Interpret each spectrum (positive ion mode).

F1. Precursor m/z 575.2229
(233.0736, 8),(261.0703, 6),(261.1096, 23) C13H18NaO4+,(320.8995, 4),(337.1025, 74) C18H18NaO5+,(338.1037, 8),(365.1334, 100) C20H22NaO5+,(366.1340, 22),(369.1294, 6) C19H22NaO6+,(424.0294, 4),(516.0289, 5),(538.5080, 6)
Best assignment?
C31H36NaO9+; most likely C31H36O9 as [M+Na]+. No structure assigned. Confidence 0.77. RT = 1.8 min

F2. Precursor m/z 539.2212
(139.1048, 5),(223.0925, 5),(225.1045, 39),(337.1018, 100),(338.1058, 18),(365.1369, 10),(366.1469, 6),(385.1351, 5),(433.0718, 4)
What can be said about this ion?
Tentative composition C28H36NaO9+. This scan alone may not settle the call. RT = 2.8 min

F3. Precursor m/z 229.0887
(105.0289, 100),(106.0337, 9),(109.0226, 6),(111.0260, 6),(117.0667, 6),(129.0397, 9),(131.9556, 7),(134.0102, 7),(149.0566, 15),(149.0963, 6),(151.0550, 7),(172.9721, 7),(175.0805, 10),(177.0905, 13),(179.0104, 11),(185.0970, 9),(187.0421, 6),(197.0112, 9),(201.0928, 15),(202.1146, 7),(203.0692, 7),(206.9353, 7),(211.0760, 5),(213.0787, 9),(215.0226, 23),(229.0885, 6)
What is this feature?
Mass differences fit CO to 201.0928. Fragments with one fitting formula: 149.0963 C10H13O+. RT = 2.3 min

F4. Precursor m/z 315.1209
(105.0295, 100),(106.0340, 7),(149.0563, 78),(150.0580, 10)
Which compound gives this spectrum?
The ion is C18H19O5+. This scan alone may not settle the call. Some main peaks are unassigned, so the spectrum may be mixed. RT = 1.2 min

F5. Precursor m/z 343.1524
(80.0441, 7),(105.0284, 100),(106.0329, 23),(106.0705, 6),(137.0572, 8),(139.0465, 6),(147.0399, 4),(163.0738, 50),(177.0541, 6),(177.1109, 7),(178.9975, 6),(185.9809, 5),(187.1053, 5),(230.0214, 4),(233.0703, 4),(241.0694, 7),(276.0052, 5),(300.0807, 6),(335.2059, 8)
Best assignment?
The ion is C20H23O5+. Some main peaks are unassigned, so the spectrum may be mixed. RT = 2.7 min

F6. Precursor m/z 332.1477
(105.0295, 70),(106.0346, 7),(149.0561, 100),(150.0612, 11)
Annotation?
Tentative composition C18H22NO5+. This ion alone may not settle the call. Some main peaks are unassigned, so the spectrum may be mixed. RT = 0.6 min

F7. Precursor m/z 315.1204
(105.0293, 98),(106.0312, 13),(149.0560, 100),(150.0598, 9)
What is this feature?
The ion is C18H19O5+. This scan alone may not settle the call. Some main peaks are unassigned, so the spectrum may be mixed. RT = 2.7 min

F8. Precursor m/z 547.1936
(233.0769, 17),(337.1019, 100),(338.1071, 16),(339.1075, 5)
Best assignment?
Tentative formulas, best first: C23H35N2O11S+ 0.29. RT = 1.2 min

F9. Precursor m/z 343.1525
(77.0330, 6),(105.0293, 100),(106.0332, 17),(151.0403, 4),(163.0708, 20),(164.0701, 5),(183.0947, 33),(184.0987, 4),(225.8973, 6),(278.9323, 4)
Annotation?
The ion is C20H23O5+. Some main peaks are unassigned, so the spectrum may be mixed. RT = 2.2 min

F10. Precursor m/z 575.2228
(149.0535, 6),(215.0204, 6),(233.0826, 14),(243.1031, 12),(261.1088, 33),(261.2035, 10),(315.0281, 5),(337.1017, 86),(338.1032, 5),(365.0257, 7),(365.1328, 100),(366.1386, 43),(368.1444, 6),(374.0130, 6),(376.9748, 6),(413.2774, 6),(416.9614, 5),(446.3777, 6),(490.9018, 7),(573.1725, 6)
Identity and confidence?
Tentative composition C31H36NaO9+. This scan alone may not settle the call. RT = 2.3 min

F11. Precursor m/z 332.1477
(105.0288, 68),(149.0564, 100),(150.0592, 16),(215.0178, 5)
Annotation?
The ion is C18H22NO5+. This scan alone may not settle the call. Some main peaks are unassigned, so the spectrum may be mixed. RT = 2.7 min

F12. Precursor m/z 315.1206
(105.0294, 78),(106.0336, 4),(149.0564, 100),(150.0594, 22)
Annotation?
The ion is C18H19O5+. This scan alone may not settle the call. Some main peaks are unassigned, so the spectrum may be mixed. RT = 0.6 min

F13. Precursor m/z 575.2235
(149.0580, 4),(198.8959, 6),(226.0648, 4),(233.0775, 10) C11H14NaO4+,(243.0962, 5),(259.0918, 4),(261.1079, 48) C13H18NaO4+,(262.1128, 17),(289.0615, 5),(314.1009, 7),(337.1020, 81) C18H18NaO5+,(338.1039, 23),(342.0605, 5),(365.1347, 100) C20H22NaO5+,(366.1424, 24) C20H23NaO5+•,(388.9609, 4),(389.0210, 6),(418.1039, 5),(431.4935, 4),(443.0910, 5),(504.9440, 4)
Best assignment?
C31H36NaO9+; most likely C31H36O9 as [M+Na]+. No structure assigned. Confidence 0.77. RT = 2.8 min

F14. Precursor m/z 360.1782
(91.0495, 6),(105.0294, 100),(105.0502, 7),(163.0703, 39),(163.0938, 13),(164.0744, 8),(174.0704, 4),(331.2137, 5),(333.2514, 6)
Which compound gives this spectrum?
Tentative composition C20H26NO5+. This scan alone may not settle the call. Some main peaks are unassigned, so the spectrum may be mixed. RT = 1.8 min

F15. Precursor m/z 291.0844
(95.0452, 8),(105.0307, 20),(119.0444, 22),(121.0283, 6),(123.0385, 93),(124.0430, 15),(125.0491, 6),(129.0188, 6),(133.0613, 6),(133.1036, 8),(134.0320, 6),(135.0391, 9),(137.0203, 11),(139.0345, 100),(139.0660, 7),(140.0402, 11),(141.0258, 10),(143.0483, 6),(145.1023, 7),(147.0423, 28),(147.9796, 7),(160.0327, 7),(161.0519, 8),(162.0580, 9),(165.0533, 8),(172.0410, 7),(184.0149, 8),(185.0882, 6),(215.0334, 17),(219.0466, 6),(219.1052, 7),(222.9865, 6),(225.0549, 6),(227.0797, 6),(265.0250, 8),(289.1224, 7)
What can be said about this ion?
Tentative composition C15H15O6+. Some main peaks are unassigned, so the spectrum may be mixed. RT = 3.0 min

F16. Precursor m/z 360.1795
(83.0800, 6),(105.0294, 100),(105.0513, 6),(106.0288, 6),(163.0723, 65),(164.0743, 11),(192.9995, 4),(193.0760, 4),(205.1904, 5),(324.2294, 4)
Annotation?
Tentative composition C20H26NO5+. This scan alone may not settle the call. Some main peaks are unassigned, so the spectrum may be mixed. RT = 2.3 min

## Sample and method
Source: Homo sapiens
Instrument: maXis
Study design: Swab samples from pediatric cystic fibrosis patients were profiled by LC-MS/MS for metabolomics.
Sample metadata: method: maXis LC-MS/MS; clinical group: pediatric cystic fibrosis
Study: Pediatric CF samples
